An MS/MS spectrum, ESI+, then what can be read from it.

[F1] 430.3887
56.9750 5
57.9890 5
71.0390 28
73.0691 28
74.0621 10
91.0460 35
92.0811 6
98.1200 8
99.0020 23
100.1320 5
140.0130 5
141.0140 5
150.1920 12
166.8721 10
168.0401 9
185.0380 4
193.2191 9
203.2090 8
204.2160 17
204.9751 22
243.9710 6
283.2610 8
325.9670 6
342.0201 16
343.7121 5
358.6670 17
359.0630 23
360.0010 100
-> Tentative composition C25H52NO4+. Some main peaks are unassigned, so the spectrum may be mixed. It comes off at 0.2 min.

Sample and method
Source: Homo sapiens
Mass spectrometer: Orbitrap Eclipse
Material: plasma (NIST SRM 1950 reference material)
Method: MS/MS in quadrupole linear ion trap
Data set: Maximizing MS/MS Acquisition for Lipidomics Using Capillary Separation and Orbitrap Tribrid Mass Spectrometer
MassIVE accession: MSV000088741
